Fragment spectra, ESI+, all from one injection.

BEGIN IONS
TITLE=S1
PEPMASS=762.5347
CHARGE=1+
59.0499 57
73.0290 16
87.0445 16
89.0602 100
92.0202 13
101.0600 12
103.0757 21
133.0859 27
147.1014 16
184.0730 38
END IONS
Low-mass fragments fit 133.0859 C6H13O3+, 103.0757 C5H11O2+, 101.0600 C5H9O2+, 89.0602 C4H9O2+, 87.0445 C4H7O2+, 73.0290 C3H5O2+. Commonly read as 133.0859 (polyethylene glycol unit), 89.0602 (polyethylene glycol unit), though other structures fit. No formula scored well. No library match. It comes off at 2.8 min.

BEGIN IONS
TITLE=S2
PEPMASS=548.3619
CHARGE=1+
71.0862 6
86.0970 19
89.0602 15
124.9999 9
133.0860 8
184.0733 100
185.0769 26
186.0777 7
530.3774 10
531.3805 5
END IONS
Ion formula probably C28H53NO7P+. What was isolated is the M+2 isotope of that ion. (p = 0.55). It comes off at 3.5 min.

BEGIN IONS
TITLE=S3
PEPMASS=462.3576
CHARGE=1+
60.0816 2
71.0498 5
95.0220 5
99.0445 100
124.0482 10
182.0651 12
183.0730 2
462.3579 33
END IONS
Ion formula probably C28H48NO4+. (p = 0.86). It comes off at 3.5 min.
Peak assignments: 462.3579 = C28H48NO4+ precursor | 99.0445 = C5H7O2+ | 71.0498 = C4H7O+

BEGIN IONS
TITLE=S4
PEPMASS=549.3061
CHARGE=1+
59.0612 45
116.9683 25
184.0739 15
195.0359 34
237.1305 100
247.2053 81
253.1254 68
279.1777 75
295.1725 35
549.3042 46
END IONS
Ion formula probably C31H49O4S2+. It comes off at 3.7 min.

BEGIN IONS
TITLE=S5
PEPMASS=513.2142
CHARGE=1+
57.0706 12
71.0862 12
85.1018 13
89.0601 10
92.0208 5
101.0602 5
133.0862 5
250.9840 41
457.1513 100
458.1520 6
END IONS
Ion formula probably C23H40NaO7P2+. Another ion of the same compound would help confirm this. It comes off at 3.8 min.

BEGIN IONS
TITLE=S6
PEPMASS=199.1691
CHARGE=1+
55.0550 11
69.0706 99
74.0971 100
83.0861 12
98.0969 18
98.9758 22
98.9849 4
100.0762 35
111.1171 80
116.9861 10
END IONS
Ion C12H23O2+, likely [M+H]+ of C12H22O2; structure open. (p = 0.95). It comes off at 3.8 min.
Peak assignments: 111.1171 = C8H15+ (C4H8O2 lost) | 83.0861 = C6H11+ | 69.0706 = C5H9+ | 55.0550 = C4H7+

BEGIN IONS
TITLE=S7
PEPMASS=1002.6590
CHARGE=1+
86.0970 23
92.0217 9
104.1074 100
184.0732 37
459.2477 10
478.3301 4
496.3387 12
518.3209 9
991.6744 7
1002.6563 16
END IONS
Low-mass fragments fit 104.1074 C5H14NO+, 86.0970 C5H12N+. Commonly read as 104.1074 (choline), though other structures fit. No formula scored well. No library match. It comes off at 3.9 min.

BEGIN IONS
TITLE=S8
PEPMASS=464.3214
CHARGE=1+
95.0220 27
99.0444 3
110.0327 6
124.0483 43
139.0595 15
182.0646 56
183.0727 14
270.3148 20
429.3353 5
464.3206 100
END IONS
Low-mass fragments fit 99.0444 C5H7O2+. No formula scored well. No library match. It comes off at 4.2 min.

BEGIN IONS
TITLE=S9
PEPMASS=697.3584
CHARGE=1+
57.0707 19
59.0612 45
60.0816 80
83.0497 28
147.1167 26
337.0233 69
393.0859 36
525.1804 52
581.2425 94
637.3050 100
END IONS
Low-mass fragments fit 83.0497 C5H7O+. No formula scored well. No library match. It comes off at 4.2 min.

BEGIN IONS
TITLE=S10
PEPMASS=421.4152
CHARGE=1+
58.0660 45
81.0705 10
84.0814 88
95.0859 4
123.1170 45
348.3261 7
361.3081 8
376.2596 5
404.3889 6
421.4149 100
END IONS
Ion C27H53N2O+, likely [M+H]+ of C27H52N2O; structure open. (p = 0.87). It comes off at 4.5 min.
Structure candidates for C27H52N2O [M+H]+, most likely first: CCCCCCCCC=CCCCCCCCC(=O)NC1CC(C)(C)NC(C)(C)C1 (in silico) 0.21 | other 0.79
Peak assignments: 421.4149 = C27H53N2O+ precursor | 404.3889 = C27H50NO+ (NH3 lost) | 348.3261 = C23H42NO+ (C4H11N lost) | 123.1170 = C9H15+ | 95.0859 = C7H11+ | 84.0814 = C5H10N+ | 81.0705 = C6H9+ | 58.0660 = C3H8N+

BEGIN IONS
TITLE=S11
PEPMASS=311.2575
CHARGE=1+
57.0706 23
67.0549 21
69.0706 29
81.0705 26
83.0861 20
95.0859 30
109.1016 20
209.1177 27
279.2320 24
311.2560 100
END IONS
Mass differences fit CH4O to 279.2320. Low-mass fragments fit 109.1016 C8H13+, 95.0859 C7H11+, 83.0861 C6H11+, 81.0705 C6H9+, 69.0706 C5H9+, 67.0549 C5H7+. No formula scored well. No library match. It comes off at 4.6 min.

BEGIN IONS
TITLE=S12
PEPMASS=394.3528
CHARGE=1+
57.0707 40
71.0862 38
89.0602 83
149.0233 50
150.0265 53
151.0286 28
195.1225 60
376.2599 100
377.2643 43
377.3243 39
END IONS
Ion formula C21H48NO5+; adduct and structure open. It comes off at 4.6 min.

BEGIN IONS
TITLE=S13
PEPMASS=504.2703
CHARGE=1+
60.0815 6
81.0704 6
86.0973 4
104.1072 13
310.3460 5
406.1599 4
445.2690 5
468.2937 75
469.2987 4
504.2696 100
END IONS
Low-mass fragments fit 104.1072 C5H14NO+, 81.0704 C6H9+, 60.0815 C3H10N+. Commonly read as 104.1072 (choline), though other structures fit. No formula scored well. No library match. It comes off at 4.7 min.

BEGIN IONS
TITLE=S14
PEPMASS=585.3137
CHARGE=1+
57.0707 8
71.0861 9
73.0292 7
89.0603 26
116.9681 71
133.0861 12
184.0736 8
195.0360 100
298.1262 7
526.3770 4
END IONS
Low-mass fragments fit 133.0861 C6H13O3+, 89.0603 C4H9O2+, 73.0292 C3H5O2+, 71.0861 C5H11+. Commonly read as 89.0603 (polyethylene glycol unit), though other structures fit. No formula scored well. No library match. It comes off at 4.9 min.

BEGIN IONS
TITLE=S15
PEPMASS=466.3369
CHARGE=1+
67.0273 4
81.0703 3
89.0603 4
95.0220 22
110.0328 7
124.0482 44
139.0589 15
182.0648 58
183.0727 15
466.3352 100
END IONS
Low-mass fragments fit 89.0603 C4H9O2+, 81.0703 C6H9+. No formula scored well. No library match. It comes off at 5.1 min.

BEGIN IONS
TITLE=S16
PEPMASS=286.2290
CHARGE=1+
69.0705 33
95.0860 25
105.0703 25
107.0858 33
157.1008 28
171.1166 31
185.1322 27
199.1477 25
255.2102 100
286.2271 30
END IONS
Low-mass fragments fit 107.0858 C8H11+, 105.0703 C8H9+, 95.0860 C7H11+, 69.0705 C5H9+. No formula scored well. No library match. It comes off at 5.1 min.

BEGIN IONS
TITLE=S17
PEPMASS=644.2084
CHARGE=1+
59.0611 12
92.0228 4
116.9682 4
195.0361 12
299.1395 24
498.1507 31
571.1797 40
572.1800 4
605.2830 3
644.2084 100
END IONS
Mass differences fit C6H10O4 to 498.1507. Low-mass fragments fit 59.0611 C2H7N2+. No formula scored well. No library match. It comes off at 5.2 min.

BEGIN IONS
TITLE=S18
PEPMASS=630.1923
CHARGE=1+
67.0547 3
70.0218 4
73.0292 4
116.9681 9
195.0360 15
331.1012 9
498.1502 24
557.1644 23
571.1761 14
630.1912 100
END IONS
Mass differences fit C5H8O4 to 498.1502. Low-mass fragments fit 67.0547 C5H7+. No formula scored well. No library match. It comes off at 5.3 min.

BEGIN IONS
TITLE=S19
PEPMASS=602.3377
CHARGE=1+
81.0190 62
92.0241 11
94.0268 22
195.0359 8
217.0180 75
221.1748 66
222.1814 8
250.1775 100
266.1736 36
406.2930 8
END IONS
Low-mass fragments fit 92.0241 C4H2N3+. No formula scored well. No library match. It comes off at 5.4 min.

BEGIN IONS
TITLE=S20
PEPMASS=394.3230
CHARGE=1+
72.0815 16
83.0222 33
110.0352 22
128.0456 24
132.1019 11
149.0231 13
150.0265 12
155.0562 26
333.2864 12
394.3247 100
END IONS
Low-mass fragments fit 132.1019 C6H14NO2+, 110.0352 C4H4N3O+, 72.0815 C4H10N+. No formula scored well. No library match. It comes off at 5.5 min.

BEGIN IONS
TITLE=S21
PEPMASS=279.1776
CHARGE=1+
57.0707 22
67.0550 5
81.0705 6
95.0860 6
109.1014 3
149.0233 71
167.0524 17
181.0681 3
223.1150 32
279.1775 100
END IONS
Mass differences fit C4H8 to 223.1150. Low-mass fragments fit 95.0860 C7H11+, 81.0705 C6H9+, 67.0550 C5H7+. No formula scored well. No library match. It comes off at 5.5 min.

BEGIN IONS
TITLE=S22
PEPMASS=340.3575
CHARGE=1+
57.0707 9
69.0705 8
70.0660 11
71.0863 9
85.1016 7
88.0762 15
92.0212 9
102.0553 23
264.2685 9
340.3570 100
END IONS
Ion formula probably C22H46NO+. This spectrum alone may not be enough to confirm it. (p = 0.71). It comes off at 5.6 min.
Peak assignments: 340.3570 = C22H46NO+ precursor | 88.0762 = C4H10NO+ | 85.1016 = C6H13+ | 71.0863 = C5H11+ | 70.0660 = C4H8N+ | 69.0705 = C5H9+ | 57.0707 = C4H9+

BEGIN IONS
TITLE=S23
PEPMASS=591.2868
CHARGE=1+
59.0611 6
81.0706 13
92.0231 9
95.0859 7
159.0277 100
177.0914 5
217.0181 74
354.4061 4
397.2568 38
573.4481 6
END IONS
Low-mass fragments fit 95.0859 C7H11+, 81.0706 C6H9+, 59.0611 C2H7N2+. No formula scored well. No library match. It comes off at 5.6 min.

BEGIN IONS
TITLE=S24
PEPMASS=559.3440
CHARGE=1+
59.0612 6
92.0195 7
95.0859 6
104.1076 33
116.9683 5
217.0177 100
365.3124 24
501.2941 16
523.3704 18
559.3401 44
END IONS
Mass differences fit HCl to 523.3704. Low-mass fragments fit 104.1076 C5H14NO+, 95.0859 C7H11+. Commonly read as 104.1076 (choline), though other structures fit. No formula scored well. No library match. It comes off at 5.6 min.

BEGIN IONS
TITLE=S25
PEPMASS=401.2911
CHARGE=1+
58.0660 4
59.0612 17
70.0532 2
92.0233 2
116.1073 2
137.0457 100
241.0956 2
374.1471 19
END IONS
Low-mass fragments fit 137.0457 C5H5N4O+. Formula candidates: C23H37N4O2+ (53% of fragment height). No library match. It comes off at 5.7 min.

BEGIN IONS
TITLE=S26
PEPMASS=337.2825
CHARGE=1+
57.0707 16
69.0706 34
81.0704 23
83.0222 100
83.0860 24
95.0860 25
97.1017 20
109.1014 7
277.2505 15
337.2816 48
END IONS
Low-mass fragments fit 109.1014 C8H13+, 97.1017 C7H13+, 95.0860 C7H11+, 83.0860 C6H11+, 81.0704 C6H9+, 69.0706 C5H9+. No formula scored well. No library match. It comes off at 5.8 min.

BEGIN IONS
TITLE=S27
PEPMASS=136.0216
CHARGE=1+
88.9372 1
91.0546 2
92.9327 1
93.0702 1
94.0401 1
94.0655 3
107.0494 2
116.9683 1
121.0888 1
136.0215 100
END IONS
Ion formula probably C7H6NS+. This scan alone may not settle the call. It comes off at 5.9 min.

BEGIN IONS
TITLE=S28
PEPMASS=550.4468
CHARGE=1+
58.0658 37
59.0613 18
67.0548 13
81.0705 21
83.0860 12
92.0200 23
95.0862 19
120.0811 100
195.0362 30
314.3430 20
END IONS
Low-mass fragments fit 120.0811 C8H10N+, 95.0862 C7H11+, 83.0860 C6H11+, 81.0705 C6H9+, 67.0548 C5H7+, 58.0658 C3H8N+. Commonly read as 120.0811 (phenylalanine immonium), though other structures fit. No formula scored well. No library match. It comes off at 6.0 min.

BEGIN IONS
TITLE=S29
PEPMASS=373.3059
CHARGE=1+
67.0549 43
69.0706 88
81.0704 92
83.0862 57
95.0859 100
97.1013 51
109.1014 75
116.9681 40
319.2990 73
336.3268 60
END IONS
Low-mass fragments fit 109.1014 C8H13+, 97.1013 C7H13+, 95.0859 C7H11+, 83.0862 C6H11+, 81.0704 C6H9+, 69.0706 C5H9+, 67.0549 C5H7+. Formula candidates: C20H41N2O4+ (60% of fragment height). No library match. It comes off at 6.4 min.

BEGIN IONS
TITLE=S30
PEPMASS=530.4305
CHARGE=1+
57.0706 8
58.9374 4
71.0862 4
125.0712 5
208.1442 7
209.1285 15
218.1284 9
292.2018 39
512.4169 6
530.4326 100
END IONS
Ion formula probably C32H56N3O3+. Another ion of the same compound would help confirm this. It comes off at 6.8 min.

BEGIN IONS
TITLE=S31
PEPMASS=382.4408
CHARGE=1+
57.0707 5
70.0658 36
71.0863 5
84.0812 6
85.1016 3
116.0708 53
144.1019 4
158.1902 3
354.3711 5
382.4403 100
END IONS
Low-mass fragments fit 144.1019 C7H14NO2+, 116.0708 C5H10NO2+, 85.1016 C6H13+, 84.0812 C5H10N+, 71.0863 C5H11+, 70.0658 C4H8N+. Commonly read as 70.0658 (proline immonium), though other structures fit. No formula scored well. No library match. It comes off at 6.8 min.

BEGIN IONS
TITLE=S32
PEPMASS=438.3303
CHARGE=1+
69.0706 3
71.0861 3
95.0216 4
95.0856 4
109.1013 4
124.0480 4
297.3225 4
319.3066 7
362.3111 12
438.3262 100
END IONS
Low-mass fragments fit 109.1013 C8H13+, 95.0856 C7H11+, 71.0861 C5H11+, 69.0706 C5H9+. No formula scored well. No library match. It comes off at 7.0 min.

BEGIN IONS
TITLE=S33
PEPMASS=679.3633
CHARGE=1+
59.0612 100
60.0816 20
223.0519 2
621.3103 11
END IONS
Ion formula probably C35H57N2O7P2+. Another ion of the same compound would help confirm this. (p = 0.88). It comes off at 7.1 min.
Peak assignments: 621.3103 = C33H51O7P2+ (C2H6N2 lost) | 60.0816 = C3H10N+ | 59.0612 = C2H7N2+

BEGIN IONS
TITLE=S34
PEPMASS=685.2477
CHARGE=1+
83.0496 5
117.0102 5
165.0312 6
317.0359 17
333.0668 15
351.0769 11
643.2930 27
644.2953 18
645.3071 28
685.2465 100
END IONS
Low-mass fragments fit 83.0496 C5H7O+. No formula scored well. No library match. It comes off at 7.1 min.

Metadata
Sample origin: Homo sapiens
Acquired on: Q-Exactive MS
Study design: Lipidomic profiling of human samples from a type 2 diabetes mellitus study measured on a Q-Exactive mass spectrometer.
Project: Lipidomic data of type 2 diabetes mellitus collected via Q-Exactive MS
